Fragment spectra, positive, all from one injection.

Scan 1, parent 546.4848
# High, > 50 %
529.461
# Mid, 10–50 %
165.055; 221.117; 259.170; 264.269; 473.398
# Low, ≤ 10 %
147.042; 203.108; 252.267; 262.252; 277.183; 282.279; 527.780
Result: Neutral losses: NH3 to 529.461. Fragment formulas: 529.461 C35H61O3+, 473.398 C31H53O3+, 264.269 C18H34N+, 259.170 C17H23O2+, 221.117 C13H17O3+, 165.055 C9H9O3+. [M+NH4]+ of C35H60O3; a weak lead is CCCCCCCCCCCCCCCCCCOC(=O)C=Cc1cc(C(C)(C)C)c(O)c(C(C)(C)C)c1 or something close to it. Elutes at 8.4 min.
Candidates for C35H60O3 [M+NH4]+, with the chance of each: 66% CCCCCCCCCCCCCCCCCCOC(=O)C=Cc1cc(C(C)(C)C)c(O)c(C(C)(C)C)c1 | 34% not listed

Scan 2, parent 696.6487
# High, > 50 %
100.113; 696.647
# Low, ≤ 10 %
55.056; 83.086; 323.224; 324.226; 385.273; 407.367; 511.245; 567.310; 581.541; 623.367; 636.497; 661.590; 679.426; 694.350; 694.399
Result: Tentative composition C43H86NO5+. Elutes at 8.4 min.
Candidates for C43H85NO5 [M+H]+, with the chance of each: 28% CC(C)CCC(COC(=O)CCCCCCCC(CCCCCCCC(=O)OCC(CCC(C)C)C(C)C)OCCCCN(C)C)C(C)C | 72% not listed

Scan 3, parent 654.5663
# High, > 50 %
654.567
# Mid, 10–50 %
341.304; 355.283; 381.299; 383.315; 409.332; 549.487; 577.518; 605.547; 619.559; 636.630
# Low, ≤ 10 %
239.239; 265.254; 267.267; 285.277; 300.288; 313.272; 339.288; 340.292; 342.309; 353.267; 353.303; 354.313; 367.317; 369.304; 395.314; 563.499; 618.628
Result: Fragment formulas: 549.487 C35H65O4+, 381.299 C23H41O4+, 355.283 C21H39O4+. C39H76NO6+; most likely C39H72O6 as [M+NH4]+. No structure assigned. Likely class: Glycerolipids. Elutes at 8.5 min.

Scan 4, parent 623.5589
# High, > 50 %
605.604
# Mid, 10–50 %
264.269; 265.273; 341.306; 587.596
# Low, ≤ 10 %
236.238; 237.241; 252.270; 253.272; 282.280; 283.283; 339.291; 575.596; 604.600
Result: Main product ions: 341.306 C21H41O3+, 339.291 C21H39O3+. Tentative composition C39H75O5+. Some main peaks are unassigned, so the spectrum may be mixed. Elutes at 8.5 min.

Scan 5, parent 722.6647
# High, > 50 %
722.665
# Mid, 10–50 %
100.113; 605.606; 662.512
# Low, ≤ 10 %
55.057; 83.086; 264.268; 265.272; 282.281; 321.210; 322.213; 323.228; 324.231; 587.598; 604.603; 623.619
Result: Tentative formulas, best first: C45H88NO5+ 0.72. If C45H88NO5+: assigned ions: 605.606 C44H77+, 264.268 C18H34N+. Elutes at 8.5 min.

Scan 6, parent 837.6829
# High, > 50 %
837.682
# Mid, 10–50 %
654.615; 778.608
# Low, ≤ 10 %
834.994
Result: Neutral losses: C3H9N to 778.608. Probably SM 42:1;O2, C47H95N2O6P, as [M+Na]+. Elutes at 8.5 min.

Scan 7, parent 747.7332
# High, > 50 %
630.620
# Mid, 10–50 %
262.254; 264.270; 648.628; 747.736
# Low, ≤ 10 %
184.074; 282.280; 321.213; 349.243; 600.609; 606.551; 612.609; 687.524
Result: Fragments: 648.628 C42H82NO3+, 630.620 C42H80NO2+, 264.270 C18H34N+, 262.254 C18H32N+. Tentatively the lipid Cer 48:3;O2 (C48H91NO3, [M+NH4]+). Elutes at 8.6 min.

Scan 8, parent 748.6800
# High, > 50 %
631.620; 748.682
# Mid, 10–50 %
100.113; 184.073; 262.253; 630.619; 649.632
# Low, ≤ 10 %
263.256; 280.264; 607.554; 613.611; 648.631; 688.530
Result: Peaks explained: 649.632 C46H81O+, 631.620 C46H79+, 630.619 C42H80NO2+, 100.113 C6H14N+. Tentative composition C47H90NO5+. Elutes at 8.6 min.

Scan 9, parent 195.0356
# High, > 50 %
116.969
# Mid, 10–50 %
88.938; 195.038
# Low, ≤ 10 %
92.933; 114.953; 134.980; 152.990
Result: Reads as inorganic or metal-containing ion. Elutes at 8.6 min.

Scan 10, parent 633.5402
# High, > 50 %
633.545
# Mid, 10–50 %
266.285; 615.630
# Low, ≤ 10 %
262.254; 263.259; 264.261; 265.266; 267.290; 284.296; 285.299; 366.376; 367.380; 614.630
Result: Tentative composition C38H74NaO5+. This ion alone may not settle the call. Elutes at 8.6 min.

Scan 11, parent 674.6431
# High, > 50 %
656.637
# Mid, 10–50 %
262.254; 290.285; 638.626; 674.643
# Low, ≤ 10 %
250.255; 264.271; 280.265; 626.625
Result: Neutral losses: 2 H2O to 638.626. Assigned ions: 656.637 C44H82NO2+, 638.626 C44H80NO+, 290.285 C20H36N+, 280.265 C18H34NO+, 262.254 C18H32N+. Tentatively the lipid Cer 44:3;O2 (C44H83NO3, [M+H]+). Elutes at 8.6 min.

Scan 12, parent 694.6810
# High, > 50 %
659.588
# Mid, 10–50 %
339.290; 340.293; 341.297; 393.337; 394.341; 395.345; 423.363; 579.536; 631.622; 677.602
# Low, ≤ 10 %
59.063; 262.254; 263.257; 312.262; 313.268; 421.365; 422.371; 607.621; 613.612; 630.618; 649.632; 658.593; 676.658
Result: Reads as inorganic or metal-containing ion. A better scan would help confirm this. Elutes at 8.6 min.

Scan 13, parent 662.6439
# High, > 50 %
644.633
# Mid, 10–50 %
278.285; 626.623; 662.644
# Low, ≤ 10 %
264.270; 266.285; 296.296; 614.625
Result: Neutral losses: H2O to 644.633, 2 H2O to 626.623. Peaks explained: 644.633 C43H82NO2+, 626.623 C43H80NO+, 296.296 C19H38NO+, 278.285 C19H36N+. Tentatively the lipid Cer 43:2;O2 (C43H83NO3, [M+H]+). Elutes at 8.7 min.

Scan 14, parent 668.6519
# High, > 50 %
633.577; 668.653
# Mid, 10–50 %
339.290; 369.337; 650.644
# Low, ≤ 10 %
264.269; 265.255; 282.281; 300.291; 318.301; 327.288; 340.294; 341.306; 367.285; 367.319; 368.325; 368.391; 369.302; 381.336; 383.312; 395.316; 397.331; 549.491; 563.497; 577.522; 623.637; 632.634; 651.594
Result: Neutral losses: H2O to 650.644, 2 H2O to 632.634. Tentative composition C42H86NO4+. A better scan would help confirm this. Elutes at 8.8 min.

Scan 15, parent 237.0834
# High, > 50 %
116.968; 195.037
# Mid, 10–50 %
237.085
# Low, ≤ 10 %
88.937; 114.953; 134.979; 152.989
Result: Reads as calcium adduct ion (CaC8H21O3S+). Elutes at 8.8 min.

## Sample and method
Organism or sample type: Homo sapiens
Sample metadata: material: cultured liver cells; method: positive mode QTOF; strain: Huh-7
Title: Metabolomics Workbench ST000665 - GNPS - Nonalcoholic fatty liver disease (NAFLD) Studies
